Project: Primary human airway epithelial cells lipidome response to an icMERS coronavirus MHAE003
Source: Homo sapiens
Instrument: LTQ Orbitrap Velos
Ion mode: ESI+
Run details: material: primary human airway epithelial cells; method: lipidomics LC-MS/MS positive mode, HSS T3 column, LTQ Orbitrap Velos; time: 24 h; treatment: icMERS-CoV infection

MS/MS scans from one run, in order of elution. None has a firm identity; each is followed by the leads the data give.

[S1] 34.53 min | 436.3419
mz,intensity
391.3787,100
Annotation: Ion formula probably C26H46NO4+. Much of the strong signal is not assigned to this ion.

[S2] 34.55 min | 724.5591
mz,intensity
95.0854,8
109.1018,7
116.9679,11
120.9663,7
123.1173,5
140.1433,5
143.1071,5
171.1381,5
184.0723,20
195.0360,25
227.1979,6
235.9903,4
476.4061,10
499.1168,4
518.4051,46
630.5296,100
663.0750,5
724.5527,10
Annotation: Low-mass fragments fit 143.1071 C8H15O2+, 140.1433 C9H18N+, 109.1018 C8H13+, 95.0854 C7H11+.

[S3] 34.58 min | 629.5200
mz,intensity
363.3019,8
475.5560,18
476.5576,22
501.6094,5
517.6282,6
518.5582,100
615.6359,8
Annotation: Reads as inorganic or metal-containing ion. (p = 0.65)

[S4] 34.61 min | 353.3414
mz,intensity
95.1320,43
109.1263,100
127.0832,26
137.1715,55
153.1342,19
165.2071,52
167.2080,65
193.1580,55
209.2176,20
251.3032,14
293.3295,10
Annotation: The ion is C23H45O2+. A better scan would help confirm this. Much of the strong signal is not assigned to this ion.

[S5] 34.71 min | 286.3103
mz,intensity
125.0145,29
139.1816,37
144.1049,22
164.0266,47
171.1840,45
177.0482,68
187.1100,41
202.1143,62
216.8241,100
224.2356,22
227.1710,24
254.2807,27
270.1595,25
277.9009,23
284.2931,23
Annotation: Ion formula probably C18H40NO+. A better scan would help confirm this. Much of the strong signal is not assigned to this ion.

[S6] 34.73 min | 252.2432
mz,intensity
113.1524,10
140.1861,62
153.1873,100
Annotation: The ion is C15H30N3+. A better scan would help confirm this. Much of the strong signal is not assigned to this ion.

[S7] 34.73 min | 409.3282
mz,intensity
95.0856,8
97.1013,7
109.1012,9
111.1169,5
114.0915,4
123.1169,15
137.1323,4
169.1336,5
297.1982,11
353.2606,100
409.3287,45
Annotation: Low-mass fragments fit 123.1169 C9H15+, 111.1169 C8H15+, 109.1012 C8H13+, 97.1013 C7H13+, 95.0856 C7H11+.

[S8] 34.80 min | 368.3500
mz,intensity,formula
112.0758,9,
296.3146,5,
298.3109,9,C19H40NO+ (C4H6O lost)
310.3102,6,C20H40NO+ (C3H6O lost)
322.3471,11,C22H44N+ (CH2O2 lost)
323.3308,45,C22H43O+ (CH3NO lost)
326.3414,19,C21H44NO+ (C2H2O lost)
340.3574,6,C22H46NO+ (CO lost)
350.3415,100,C23H44NO+ (H2O lost)
Annotation: Ion formula probably C23H46NO2+. A better scan would help confirm this. (p = 0.51)

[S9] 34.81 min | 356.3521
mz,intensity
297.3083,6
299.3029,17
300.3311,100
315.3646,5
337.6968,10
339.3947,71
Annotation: Ion formula probably C22H46NO2+. Much of the strong signal is not assigned to this ion.

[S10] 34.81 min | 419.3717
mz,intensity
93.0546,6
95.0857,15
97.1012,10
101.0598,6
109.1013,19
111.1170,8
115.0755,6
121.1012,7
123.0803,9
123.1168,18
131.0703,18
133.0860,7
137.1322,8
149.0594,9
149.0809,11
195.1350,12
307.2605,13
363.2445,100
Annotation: Ion C24H51O5+, likely [M+H]+ of C24H50O5; structure open.

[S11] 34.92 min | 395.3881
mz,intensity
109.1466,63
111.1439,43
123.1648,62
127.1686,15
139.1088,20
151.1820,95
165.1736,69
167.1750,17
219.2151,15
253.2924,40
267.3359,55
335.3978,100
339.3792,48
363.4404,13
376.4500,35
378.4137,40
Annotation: The ion is C26H51O2+. A better scan would help confirm this. Much of the strong signal is not assigned to this ion.

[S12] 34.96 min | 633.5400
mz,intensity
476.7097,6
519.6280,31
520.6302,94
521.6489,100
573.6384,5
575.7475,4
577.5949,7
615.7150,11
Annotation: Reads as inorganic or metal-containing ion. (p = 0.65)

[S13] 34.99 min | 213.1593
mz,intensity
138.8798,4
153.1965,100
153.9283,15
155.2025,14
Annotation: Ion formula probably C11H21N2O2+. Much of the strong signal is not assigned to this ion.

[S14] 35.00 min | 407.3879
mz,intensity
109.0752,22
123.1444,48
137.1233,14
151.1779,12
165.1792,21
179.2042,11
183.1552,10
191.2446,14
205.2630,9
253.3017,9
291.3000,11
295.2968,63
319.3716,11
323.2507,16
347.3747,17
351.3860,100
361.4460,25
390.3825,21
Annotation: The ion is C27H51O2+. A better scan would help confirm this.

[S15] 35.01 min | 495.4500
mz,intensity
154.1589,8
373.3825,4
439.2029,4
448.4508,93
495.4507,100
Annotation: Candidate ion formulas, none certain: C30H59N2O3+ (92% of fragment height). If C30H59N2O3+: assigned ions: 373.3825 C27H49+, 154.1589 C10H20N+.
